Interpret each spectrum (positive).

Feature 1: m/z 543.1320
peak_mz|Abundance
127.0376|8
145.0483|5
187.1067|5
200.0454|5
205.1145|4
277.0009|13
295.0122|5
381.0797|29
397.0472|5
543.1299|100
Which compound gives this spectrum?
Ion C21H28NaO15+, likely [M+Na]+ of C21H28O15; structure open. This scan alone may not settle the call. Confidence 0.84. RT 15 s.
Peaks: 145.0483 = C6H9O4+; 200.0454 = C12H8O3+•; 295.0122 = C5H11O14+; 543.1299 = C21H28NaO15+ precursor

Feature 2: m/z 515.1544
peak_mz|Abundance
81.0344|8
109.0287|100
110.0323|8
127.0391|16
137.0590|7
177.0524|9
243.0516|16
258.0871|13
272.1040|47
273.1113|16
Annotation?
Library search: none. Formula: undetermined. Low-mass fragments fit 127.0391 C6H7O3+, 109.0287 C6H5O2+. RT 236 s.

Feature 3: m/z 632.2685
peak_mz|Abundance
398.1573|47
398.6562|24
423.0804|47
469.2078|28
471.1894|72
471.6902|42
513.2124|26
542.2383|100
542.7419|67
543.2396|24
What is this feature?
Tentative composition C32H42NO12+. This ion alone may not settle the call. Confidence 0.56. RT 291 s.
Peaks: 398.1573 = C22H24NO6+; 423.0804 = C18H17NO11+•; 469.2078 = C23H33O10+ (C9H9NO2 lost); 471.1894 = C25H29NO8+•; 513.2124 = C28H33O9+ (C4H9NO3 lost); 542.2383 = C29H36NO9+ (C3H6O3 lost)

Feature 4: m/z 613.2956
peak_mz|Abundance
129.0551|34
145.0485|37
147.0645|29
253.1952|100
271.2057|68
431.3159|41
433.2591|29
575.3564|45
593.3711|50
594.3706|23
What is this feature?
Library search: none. Formula: undetermined. Low-mass fragments fit 129.0551 C6H9O3+. RT 293 s.

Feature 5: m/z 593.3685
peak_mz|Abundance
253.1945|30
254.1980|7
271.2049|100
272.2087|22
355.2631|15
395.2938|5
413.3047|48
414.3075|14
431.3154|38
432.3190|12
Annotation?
[M+H]+ of C33H52O9; a weak lead is CC1C2C(CC3C4CC=C5CC(O)CCC5(C)C4CCC32C)OC12CCC(C)(COC1OC(CO)C(O)C(O)C1O)O2 or something close to it. Class: Steroids and steroid derivatives. Confidence 0.50. RT 294 s.
Peaks: 253.1945 = C19H25+; 271.2049 = C19H27O+; 355.2631 = C24H35O2+; 395.2938 = C27H39O2+ (C6H14O7 lost); 413.3047 = C27H41O3+ (C6H12O6 lost); 431.3154 = C27H43O4+ (C6H10O5 lost)

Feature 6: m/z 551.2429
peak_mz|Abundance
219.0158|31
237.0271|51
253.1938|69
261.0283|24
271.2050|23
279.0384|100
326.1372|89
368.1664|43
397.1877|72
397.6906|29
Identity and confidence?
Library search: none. Formula: undetermined. RT 296 s.

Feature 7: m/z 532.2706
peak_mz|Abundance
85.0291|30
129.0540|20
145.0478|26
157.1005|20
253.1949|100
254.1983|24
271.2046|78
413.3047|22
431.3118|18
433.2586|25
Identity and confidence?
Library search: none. Formula: undetermined. Low-mass fragments fit 157.1005 C12H13+, 85.0291 C4H5O2+. RT 296 s.

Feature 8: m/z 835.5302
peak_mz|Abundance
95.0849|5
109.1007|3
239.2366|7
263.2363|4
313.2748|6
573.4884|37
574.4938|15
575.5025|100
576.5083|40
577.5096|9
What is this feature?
Tentatively the lipid PI 34:2 (C43H79O13P, [M+H]+). Confidence 0.62. RT 322 s.
Peaks: 95.0849 = C7H11+; 239.2366 = C16H31O+; 263.2363 = C18H31O+; 313.2748 = C19H37O3+; 573.4884 = C37H65O4+; 575.5025 = C37H67O4+

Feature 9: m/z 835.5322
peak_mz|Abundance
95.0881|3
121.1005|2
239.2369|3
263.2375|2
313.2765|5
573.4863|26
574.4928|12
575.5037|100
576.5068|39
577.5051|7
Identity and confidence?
Tentatively the lipid PI 34:2 (C43H79O13P, [M+H]+). Confidence 0.62. RT 363 s.
Peaks: 573.4863 = C37H65O4+; 574.4928 = C37H66O4+•; 575.5037 = C37H67O4+; 577.5051 = C33H69O7+

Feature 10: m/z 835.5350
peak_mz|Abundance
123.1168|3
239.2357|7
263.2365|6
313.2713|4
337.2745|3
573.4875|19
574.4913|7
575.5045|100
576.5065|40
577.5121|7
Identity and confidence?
Tentatively the lipid PI 34:2 (C43H79O13P, [M+H]+). Confidence 0.63. RT 395 s.
Peaks: 239.2357 = C16H31O+; 263.2365 = C18H31O+; 313.2713 = C19H37O3+; 573.4875 = C37H65O4+; 575.5045 = C37H67O4+

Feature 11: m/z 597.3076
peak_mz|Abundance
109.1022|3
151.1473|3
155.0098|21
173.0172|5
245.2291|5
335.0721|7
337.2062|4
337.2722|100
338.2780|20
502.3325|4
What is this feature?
Tentatively the lipid LPI 18:2 (C27H49O12P, [M+H]+). Confidence 0.65. RT 396 s.
Peaks: 155.0098 = C3H8O5P+; 335.0721 = C9H20O11P+; 337.2722 = C21H37O3+

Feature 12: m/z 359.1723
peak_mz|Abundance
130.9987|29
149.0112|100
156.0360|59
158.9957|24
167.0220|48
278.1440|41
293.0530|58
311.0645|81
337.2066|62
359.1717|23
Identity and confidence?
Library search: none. Formula: undetermined. RT 405 s.

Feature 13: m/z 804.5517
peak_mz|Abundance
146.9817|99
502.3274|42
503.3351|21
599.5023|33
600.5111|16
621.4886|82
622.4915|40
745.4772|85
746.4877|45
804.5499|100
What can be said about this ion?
Tentatively the lipid PC 36:4 (C44H80NO8P, [M+Na]+). Confidence 0.59. RT 438 s.
Peaks: 146.9817 = C2H5NaO4P+; 621.4886 = C41H65O4+ (C3H15NNaO4P lost); 745.4772 = C41H71NaO8P+ (C3H9N lost); 746.4877 = C41H72NaO8P+•; 804.5499 = C44H80NNaO8P+ precursor

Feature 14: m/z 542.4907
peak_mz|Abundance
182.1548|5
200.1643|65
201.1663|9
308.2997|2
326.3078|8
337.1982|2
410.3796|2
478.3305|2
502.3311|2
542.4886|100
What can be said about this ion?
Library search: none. Ranked ion formulas (unconfirmed): C36H64NO2+ (score 0.30, explains 39%). RT 450 s.

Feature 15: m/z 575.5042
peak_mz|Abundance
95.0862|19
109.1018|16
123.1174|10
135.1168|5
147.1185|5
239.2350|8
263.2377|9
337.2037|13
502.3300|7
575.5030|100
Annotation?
Tentative composition C37H67O4+. This spectrum alone may not be enough to confirm it. Confidence 0.55. RT 468 s.
Peaks: 95.0862 = C7H11+; 109.1018 = C8H13+; 123.1174 = C9H15+; 135.1168 = C10H15+; 263.2377 = C18H31O+; 575.5030 = C37H67O4+ precursor

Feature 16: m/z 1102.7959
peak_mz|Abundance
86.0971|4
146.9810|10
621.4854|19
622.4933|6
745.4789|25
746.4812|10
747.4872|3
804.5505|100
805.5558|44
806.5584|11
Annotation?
Tentative composition C60H112NO16+. This ion alone may not settle the call. RT 478 s.

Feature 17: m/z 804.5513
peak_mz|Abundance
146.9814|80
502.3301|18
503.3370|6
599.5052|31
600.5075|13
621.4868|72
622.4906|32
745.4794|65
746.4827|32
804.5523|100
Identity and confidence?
Tentatively the lipid PC 36:4 (C44H80NO8P, [M+Na]+). Confidence 0.59. RT 486 s.
Peaks: 146.9814 = C2H5NaO4P+; 502.3301 = C26H49NO6P+; 745.4794 = C41H71NaO8P+ (C3H9N lost); 804.5523 = C44H80NNaO8P+ precursor

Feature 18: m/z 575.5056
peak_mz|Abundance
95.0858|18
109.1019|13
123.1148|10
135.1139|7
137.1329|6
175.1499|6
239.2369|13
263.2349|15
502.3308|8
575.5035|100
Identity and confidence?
Tentative composition C37H67O4+. Confidence 0.56. RT 500 s.
Peaks: 95.0858 = C7H11+; 109.1019 = C8H13+; 137.1329 = C10H17+; 239.2369 = C16H31O+; 263.2349 = C18H31O+; 575.5035 = C37H67O4+ precursor

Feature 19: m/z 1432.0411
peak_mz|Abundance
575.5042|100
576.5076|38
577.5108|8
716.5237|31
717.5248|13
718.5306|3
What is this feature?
The ion is C78H149N2O16P2+. This ion alone may not settle the call. Some main peaks are unassigned, so the spectrum may be mixed. RT 523 s.

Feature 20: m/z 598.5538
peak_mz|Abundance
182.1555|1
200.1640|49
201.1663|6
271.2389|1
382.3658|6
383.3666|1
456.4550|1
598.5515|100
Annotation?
Tentative composition C35H72N3O4+. Confidence 0.50. RT 524 s.
Peaks: 200.1640 = C11H22NO2+; 382.3658 = C24H48NO2+; 598.5515 = C35H72N3O4+ precursor

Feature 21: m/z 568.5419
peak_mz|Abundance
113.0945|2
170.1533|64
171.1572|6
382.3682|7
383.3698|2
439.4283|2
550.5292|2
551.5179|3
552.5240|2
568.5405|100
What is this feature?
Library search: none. Ranked ion formulas (unconfirmed): C34H70N3O3+ (score 0.52, explains 73%); C39H70NO+ (score 0.47, explains 52%). Top candidate: [M+H]+ of C34H69N3O3. Under C34H70N3O3+: fragment formulas: 382.3682 C24H48NO2+, 170.1533 C10H20NO+. RT 530 s.

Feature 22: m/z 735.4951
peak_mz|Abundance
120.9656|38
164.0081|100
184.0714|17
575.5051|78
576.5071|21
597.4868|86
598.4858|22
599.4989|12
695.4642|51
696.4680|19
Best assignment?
Tentative composition C40H73NaO8P+. This ion alone may not settle the call. Confidence 0.68. RT 532 s.
Peaks: 164.0081 = C6H5NaO4+•; 575.5051 = C37H67O4+ (C3H6NaO4P lost)

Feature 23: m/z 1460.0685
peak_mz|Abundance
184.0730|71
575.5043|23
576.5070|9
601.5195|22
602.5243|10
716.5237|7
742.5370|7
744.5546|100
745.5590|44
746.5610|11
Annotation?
Tentative composition C80H153N2O16P2+. This ion alone may not settle the call. Some main peaks are unassigned, so the spectrum may be mixed. RT 544 s.

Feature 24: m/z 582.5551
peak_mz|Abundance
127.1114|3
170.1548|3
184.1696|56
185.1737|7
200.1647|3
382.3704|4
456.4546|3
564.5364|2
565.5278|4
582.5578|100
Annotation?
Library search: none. Ranked ion formulas (unconfirmed): C35H72N3O3+ (score 0.58, explains 62%). Under C35H72N3O3+: peaks explained: 565.5278 C35H69N2O3+, 456.4546 C32H58N+, 200.1647 C11H22NO2+, 184.1696 C11H22NO+, 127.1114 C8H15O+. RT 549 s.

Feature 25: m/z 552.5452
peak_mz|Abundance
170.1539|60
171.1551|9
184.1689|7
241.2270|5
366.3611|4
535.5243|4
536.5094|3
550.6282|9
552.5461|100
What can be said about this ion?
Ion C34H70N3O2+, likely [M+H]+ of C34H69N3O2; structure open. Class: Fatty Acyls. Confidence 0.77. RT 559 s.
Structure candidates for C34H69N3O2 [M+H]+, most likely first: CCCCCCCCCCCCCCCCCCCC(=O)NCCCCNCCCNC(=O)CCCCCC (in silico) (0.12); not listed (0.88)
Peaks: 170.1539 = C10H20NO+; 184.1689 = C11H22NO+; 241.2270 = C14H29N2O+; 552.5461 = C34H70N3O2+ precursor

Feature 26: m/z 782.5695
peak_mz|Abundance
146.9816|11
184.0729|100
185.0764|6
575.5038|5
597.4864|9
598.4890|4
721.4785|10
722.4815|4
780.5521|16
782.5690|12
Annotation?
Tentative composition C44H81NO8P+. Class: Glycerophospholipids. Confidence 0.70. RT 560 s.
Peaks: 575.5038 = C37H67O4+; 782.5690 = C44H81NO8P+ precursor

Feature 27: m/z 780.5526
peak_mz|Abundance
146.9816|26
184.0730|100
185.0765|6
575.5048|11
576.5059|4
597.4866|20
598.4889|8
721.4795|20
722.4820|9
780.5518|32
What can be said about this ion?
Tentative composition C42H80NNaO8P+. Class: Glycerophospholipids. Confidence 0.62. RT 564 s.
Peaks: 146.9816 = C2H5NaO4P+; 721.4795 = C39H71NaO8P+ (C3H9N lost); 780.5518 = C42H80NNaO8P+ precursor

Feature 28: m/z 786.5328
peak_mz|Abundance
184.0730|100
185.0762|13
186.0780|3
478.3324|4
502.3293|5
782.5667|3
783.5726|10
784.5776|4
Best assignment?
Tentative composition C42H77NO10P+. Class: Glycerophospholipids. Confidence 0.79. RT 565 s.
Peaks: 502.3293 = C26H49NO6P+

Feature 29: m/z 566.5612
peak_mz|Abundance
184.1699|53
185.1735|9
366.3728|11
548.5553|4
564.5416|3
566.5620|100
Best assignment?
Ion C35H72N3O2+, likely [M+H]+ of C35H71N3O2; structure open. This scan alone may not settle the call. Confidence 0.81. RT 581 s.
Structure candidates for C35H71N3O2 [M+H]+, most likely first: CCCCCCCCCCCCCCCCCCCC(=O)NCCCCNCCCNC(=O)CCCCCCC (in silico) (0.11); not listed (0.89)
Peaks: 184.1699 = C11H22NO+; 366.3728 = C24H48NO+; 566.5620 = C35H72N3O2+ precursor

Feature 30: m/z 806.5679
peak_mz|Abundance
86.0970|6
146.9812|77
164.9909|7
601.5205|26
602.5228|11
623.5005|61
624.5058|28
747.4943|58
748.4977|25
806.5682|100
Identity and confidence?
Tentative composition C44H82NNaO8P+. Class: Glycerophospholipids. Confidence 0.74. RT 601 s.
Peaks: 86.0970 = C5H12N+; 146.9812 = C2H5NaO4P+; 747.4943 = C41H73NaO8P+ (C3H9N lost); 806.5682 = C44H82NNaO8P+ precursor

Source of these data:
Source given for the study: food metagenome
Mass spectrometer: maXis
Sample: method: C18 reverse phase, positive ESI, maXis Impact HD; material: food; extract: ethanol-water
Data set: GFOP - Food - Plate1-26;28
Keywords: Food, Global FoodOmics, GFOP, Beverage
